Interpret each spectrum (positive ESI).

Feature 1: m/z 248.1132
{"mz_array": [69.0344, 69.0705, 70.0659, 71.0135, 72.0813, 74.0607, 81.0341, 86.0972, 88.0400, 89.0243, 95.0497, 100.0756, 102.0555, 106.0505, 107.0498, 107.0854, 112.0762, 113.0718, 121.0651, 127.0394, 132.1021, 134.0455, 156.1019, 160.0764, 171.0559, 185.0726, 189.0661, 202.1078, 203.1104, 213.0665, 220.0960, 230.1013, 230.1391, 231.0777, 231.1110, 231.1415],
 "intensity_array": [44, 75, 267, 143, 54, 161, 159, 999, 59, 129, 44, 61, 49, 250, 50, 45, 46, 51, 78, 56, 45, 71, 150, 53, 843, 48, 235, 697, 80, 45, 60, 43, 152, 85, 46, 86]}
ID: Ion C10H18NO6+, likely [M+H]+ of C10H17NO6; structure open. Confidence 0.84. Eluted at 303 s.

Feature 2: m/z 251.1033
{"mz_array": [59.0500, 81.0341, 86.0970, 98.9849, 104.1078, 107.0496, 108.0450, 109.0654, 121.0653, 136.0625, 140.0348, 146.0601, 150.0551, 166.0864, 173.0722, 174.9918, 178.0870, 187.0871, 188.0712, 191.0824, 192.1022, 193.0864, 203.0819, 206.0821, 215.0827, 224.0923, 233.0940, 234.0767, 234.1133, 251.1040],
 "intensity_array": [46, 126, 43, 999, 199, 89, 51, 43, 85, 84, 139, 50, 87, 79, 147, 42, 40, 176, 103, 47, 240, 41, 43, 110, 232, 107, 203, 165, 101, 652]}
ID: Ion formula probably C12H15N2O4+. Confidence 0.77. Eluted at 299 s.

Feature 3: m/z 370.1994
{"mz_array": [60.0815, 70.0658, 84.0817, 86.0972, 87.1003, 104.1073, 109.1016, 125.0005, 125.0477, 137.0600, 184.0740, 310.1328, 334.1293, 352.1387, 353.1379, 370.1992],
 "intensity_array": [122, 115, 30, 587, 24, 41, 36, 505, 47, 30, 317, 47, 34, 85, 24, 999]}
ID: Ion formula probably C15H33NO7P+. Confidence 0.58. Eluted at 302 s.

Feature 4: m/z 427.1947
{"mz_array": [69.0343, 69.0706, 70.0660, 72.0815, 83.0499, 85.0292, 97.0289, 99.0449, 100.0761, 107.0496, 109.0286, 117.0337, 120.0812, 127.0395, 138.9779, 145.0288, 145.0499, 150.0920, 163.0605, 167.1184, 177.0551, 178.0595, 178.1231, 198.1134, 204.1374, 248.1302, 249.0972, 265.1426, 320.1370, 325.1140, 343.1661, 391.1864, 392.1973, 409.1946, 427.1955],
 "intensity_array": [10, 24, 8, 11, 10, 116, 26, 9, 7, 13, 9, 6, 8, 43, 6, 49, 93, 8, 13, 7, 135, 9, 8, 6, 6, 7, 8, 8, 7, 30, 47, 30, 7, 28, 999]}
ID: Tentative formulas, best first: C17H27N6O7+ 0.08. By mass alone: 127.0395 C6H7O3+, 107.0496 C7H7O+, 97.0289 C5H5O2+, 85.0292 C4H5O2+, 69.0706 C5H9+. Eluted at 301 s.

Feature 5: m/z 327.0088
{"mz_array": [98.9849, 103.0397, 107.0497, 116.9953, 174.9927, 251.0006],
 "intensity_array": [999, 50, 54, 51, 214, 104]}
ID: Ion formula probably C9H19Cl3O4P+. Eluted at 300 s.

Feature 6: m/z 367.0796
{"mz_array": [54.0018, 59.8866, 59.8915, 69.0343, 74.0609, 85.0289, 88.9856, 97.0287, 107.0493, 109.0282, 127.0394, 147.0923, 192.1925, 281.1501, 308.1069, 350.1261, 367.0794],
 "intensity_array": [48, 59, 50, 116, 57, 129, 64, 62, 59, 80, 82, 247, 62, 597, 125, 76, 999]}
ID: Ion formula C15H20KO8+; adduct and structure open. This ion alone may not settle the call. Eluted at 297 s.

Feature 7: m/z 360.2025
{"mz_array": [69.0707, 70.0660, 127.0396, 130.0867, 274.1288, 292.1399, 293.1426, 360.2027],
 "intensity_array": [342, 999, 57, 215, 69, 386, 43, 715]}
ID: Ion C17H30NO7+, likely [M+H]+ of C17H29NO7; structure open. Confidence 0.77. Eluted at 300 s.

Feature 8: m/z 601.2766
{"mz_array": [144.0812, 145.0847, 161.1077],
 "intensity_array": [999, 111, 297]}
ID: Ion formula probably C31H41N2O10+. Confidence 0.51. Eluted at 303 s.

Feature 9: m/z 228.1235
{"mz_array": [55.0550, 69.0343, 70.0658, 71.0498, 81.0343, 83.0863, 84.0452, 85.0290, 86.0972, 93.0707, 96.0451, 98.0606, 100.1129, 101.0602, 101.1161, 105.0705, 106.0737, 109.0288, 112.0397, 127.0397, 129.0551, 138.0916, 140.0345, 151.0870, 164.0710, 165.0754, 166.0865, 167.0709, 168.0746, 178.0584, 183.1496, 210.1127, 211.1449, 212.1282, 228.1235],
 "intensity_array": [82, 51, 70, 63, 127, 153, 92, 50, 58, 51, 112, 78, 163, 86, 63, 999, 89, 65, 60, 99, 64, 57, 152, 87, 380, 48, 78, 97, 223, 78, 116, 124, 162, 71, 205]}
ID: Ion C11H18NO4+, likely [M+H]+ of C11H17NO4; structure open. Confidence 0.72. Eluted at 303 s.

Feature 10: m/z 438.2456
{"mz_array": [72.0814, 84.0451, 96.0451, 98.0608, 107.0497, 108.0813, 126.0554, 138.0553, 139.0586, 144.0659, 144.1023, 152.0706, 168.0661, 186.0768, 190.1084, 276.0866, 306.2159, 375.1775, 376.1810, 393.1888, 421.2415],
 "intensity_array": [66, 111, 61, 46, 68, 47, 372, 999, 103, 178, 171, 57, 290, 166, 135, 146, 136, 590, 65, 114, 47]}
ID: Losses from the precursor: C2H7N to 393.1888. By mass alone: 168.0661 C8H10NO3+, 144.1023 C7H14NO2+, 144.0659 C6H10NO3+, 138.0553 C7H8NO2+, 126.0554 C6H8NO2+. Eluted at 304 s.

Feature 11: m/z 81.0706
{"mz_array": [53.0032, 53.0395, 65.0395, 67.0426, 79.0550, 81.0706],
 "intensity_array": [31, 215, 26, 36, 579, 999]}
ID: Losses from the precursor: C2H4 to 53.0395. By mass alone: 79.0550 C6H7+. Eluted at 298 s.

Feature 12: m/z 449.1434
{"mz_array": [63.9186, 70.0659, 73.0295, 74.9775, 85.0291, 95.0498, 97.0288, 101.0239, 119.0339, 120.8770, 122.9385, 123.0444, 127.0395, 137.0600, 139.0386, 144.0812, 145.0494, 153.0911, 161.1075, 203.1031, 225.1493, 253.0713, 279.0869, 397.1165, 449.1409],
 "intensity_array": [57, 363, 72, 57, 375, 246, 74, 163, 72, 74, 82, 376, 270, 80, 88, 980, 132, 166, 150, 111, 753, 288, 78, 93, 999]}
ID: By mass alone: 144.0812 C10H10N+, 127.0395 C6H7O3+, 123.0444 C7H7O2+, 85.0291 C4H5O2+, 70.0659 C4H8N+. Eluted at 302 s.

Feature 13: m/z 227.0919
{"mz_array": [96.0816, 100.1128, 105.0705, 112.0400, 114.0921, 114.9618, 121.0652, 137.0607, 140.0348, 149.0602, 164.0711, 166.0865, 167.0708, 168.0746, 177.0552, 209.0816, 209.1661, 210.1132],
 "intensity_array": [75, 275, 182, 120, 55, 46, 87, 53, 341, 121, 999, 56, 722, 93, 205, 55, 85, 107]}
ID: Ion C11H15O5+, likely [M+H]+ of C11H14O5; structure open. Some main peaks are unassigned, so the spectrum may be mixed. Eluted at 298 s.

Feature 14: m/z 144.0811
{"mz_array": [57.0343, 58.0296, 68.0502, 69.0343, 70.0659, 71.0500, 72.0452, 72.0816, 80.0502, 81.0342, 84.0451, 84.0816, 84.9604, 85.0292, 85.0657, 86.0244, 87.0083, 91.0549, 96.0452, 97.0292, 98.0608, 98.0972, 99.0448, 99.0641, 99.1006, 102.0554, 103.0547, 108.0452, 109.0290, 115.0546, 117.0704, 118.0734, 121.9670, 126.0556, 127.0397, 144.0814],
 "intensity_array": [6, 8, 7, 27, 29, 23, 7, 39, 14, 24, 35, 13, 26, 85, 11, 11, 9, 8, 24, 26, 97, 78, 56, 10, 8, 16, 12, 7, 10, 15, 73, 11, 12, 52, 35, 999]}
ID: Ion formula probably C10H10N+. Eluted at 300 s.

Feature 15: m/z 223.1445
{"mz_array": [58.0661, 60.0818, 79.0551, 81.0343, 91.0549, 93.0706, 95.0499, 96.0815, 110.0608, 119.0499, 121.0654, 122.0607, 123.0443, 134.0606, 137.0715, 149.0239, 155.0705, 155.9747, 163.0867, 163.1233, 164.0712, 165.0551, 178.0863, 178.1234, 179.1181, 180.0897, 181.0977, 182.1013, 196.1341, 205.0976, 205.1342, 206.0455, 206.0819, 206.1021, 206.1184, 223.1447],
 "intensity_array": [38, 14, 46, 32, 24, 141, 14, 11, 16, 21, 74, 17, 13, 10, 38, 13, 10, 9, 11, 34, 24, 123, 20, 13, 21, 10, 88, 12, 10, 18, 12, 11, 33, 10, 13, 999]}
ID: Ion formula probably C12H19N2O2+. Confidence 0.86. Eluted at 302 s.

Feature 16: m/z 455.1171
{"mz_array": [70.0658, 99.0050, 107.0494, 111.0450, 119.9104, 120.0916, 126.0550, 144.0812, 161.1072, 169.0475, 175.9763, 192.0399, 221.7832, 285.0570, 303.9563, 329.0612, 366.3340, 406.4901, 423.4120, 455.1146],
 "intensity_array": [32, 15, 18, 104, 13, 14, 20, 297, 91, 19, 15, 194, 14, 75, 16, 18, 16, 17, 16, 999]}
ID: By mass alone: 144.0812 C10H10N+, 111.0450 C6H7O2+, 107.0494 C7H7O+, 70.0658 C4H8N+. Eluted at 301 s.

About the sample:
Organism or sample type: Cyrtopodium glutiniferum
MS platform: Q Exactive Plus
Preparation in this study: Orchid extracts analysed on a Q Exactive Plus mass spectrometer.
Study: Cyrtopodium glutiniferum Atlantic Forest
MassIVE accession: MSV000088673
